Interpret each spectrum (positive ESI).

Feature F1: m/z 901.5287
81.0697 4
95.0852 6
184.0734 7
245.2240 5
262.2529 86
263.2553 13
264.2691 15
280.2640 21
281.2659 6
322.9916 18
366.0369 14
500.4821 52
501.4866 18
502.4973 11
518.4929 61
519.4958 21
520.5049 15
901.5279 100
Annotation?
Fragments with one fitting formula: 95.0852 C7H11+, 81.0697 C6H9+. Formula: undetermined. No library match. It comes off at 17.5 min.

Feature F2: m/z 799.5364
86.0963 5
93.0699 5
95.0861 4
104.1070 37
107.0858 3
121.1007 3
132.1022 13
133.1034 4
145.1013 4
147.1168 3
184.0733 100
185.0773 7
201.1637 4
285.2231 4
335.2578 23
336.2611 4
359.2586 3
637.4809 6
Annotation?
Fragments with one fitting formula: 132.1022 C6H14NO2+, 104.1070 C5H14NO+. Commonly read as 104.1070 (choline), though other structures fit. Formula: undetermined. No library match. It comes off at 18.5 min.

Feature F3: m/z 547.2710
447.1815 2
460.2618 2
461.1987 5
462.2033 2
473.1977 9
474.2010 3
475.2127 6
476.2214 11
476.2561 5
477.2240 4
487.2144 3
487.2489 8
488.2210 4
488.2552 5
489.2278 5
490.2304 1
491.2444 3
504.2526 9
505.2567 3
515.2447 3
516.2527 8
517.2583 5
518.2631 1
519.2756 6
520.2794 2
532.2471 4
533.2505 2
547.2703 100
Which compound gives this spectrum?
Mass differences fit CO to 519.2756, CH4O to 515.2447, C2H4O2 to 487.2489. Formula: undetermined. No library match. It comes off at 18.5 min.

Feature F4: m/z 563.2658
420.2320 5 C30H30NO+ (C4H5N3O3 lost)
421.2388 13
476.2207 17 C32H30NO3+ (C2H5N3O lost)
503.2453 32 C32H31N4O2+ (C2H4O2 lost)
504.2490 11
535.2701 33 C33H35N4O3+ (CO lost)
536.2716 10
563.2642 100 C34H35N4O4+ (precursor)
What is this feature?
Tentative composition C34H35N4O4+. Confidence 0.82. It comes off at 18.5 min.
Possible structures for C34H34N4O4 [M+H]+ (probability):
C=CC1=C(C)c2cc3[nH]c(cc4nc(cc5[nH]c(cc1n2)c(C)c5CCC(=O)O)C(CCOC=O)=C4C)c(C)c3C=C: 0.20
none of these: 0.80

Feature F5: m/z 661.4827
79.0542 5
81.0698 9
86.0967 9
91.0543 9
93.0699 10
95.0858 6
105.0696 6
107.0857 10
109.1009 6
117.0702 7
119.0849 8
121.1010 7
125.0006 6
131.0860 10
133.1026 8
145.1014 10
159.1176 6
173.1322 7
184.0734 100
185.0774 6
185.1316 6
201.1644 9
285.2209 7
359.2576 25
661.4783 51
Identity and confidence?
Fragments with one fitting formula: 173.1322 C13H17+, 159.1176 C12H15+, 145.1014 C11H13+, 131.0860 C10H11+, 121.1010 C9H13+, 119.0849 C9H11+, 117.0702 C9H9+, 109.1009 C8H13+, 107.0857 C8H11+, 105.0696 C8H9+, 95.0858 C7H11+, 93.0699 C7H9+, 91.0543 C7H7+, 86.0967 C5H12N+, 81.0698 C6H9+, 79.0542 C6H7+. Formula: undetermined. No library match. It comes off at 19.4 min.

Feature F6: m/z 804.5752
86.0965 4 C5H12N+
100.1118 2
104.1072 2
125.0001 4
144.1010 2
146.9822 2
184.0734 100
185.0760 5
236.1487 3
502.3538 2
520.3655 4
784.6066 4
785.6078 2
802.6150 3
804.5756 69 C43H83NO10P+ (precursor)
Which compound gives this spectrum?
Tentative composition C43H83NO10P+. Confidence 0.63. It comes off at 20.1 min.

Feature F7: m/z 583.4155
81.0700 16 C6H9+
91.0545 16 C7H7+
93.0699 32 C7H9+
95.0852 21 C7H11+
105.0699 38 C8H9+
107.0858 26 C8H11+
109.1013 29 C8H13+
119.0857 44 C9H11+
121.1012 100 C9H13+
131.0847 20 C10H11+
133.1005 47 C10H13+
135.1163 34 C10H15+
143.0853 22 C11H11+
145.1011 54 C11H13+
147.1161 13 C11H15+
157.1010 31 C12H13+
159.1170 32 C12H15+
169.1009 17 C13H13+
171.1160 17 C13H15+
173.1327 13 C13H17+
181.1006 13 C14H13+
183.1169 19 C14H15+
195.1158 19 C15H15+
197.1322 17 C15H17+
209.1320 15 C16H17+
445.3095 14 C31H41O2+ (C9H14O lost)
565.4048 17 C40H53O2+ (H2O lost)
583.4141 38 C40H55O3+ (precursor)
Best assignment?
Ion C40H55O3+, likely [M+H]+ of C40H54O3; structure open. Confidence 0.81. It comes off at 20.4 min.

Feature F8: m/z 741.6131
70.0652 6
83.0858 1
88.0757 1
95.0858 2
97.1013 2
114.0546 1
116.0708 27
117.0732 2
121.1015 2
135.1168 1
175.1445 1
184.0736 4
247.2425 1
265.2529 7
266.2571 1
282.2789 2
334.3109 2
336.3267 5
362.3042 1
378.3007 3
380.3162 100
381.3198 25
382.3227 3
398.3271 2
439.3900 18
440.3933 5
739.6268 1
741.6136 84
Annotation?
Fragments with one fitting formula: 116.0708 C5H10NO2+, 70.0652 C4H8N+. Formula: undetermined. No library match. It comes off at 20.8 min.

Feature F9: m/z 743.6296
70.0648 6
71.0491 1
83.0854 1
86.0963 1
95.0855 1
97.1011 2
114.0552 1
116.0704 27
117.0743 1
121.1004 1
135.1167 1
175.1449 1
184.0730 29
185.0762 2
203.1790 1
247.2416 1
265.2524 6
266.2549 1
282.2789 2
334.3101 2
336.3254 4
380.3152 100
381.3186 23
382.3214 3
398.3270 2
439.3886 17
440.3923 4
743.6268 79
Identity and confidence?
Fragments with one fitting formula: 116.0704 C5H10NO2+, 70.0648 C4H8N+. Formula: undetermined. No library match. It comes off at 21.8 min.

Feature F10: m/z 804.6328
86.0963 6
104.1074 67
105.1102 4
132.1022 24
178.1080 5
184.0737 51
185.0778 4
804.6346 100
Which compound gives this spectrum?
Fragments with one fitting formula: 132.1022 C6H14NO2+, 104.1074 C5H14NO+, 86.0963 C5H12N+. Commonly read as 104.1074 (choline), though other structures fit. Formula: undetermined. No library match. It comes off at 23.2 min.

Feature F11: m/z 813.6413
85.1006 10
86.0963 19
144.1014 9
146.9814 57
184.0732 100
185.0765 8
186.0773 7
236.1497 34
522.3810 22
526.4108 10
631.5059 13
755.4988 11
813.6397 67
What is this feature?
Fragments with one fitting formula: 86.0963 C5H12N+, 85.1006 C6H13+. Formula: undetermined. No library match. It comes off at 23.7 min.

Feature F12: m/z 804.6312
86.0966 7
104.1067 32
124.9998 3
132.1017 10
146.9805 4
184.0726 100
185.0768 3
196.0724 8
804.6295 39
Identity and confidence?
Fragments with one fitting formula: 104.1067 C5H14NO+, 86.0966 C5H12N+. Commonly read as 104.1067 (choline), though other structures fit. Formula: undetermined. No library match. It comes off at 23.8 min.

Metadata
Source: Orbicella faveolata
Instrument: impact II
Preparation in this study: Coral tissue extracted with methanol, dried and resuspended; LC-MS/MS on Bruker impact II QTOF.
Health: healthy (SCTLD absent)
Material: coral tissue extract
Setting: Sand
Time: Winter
Dataset: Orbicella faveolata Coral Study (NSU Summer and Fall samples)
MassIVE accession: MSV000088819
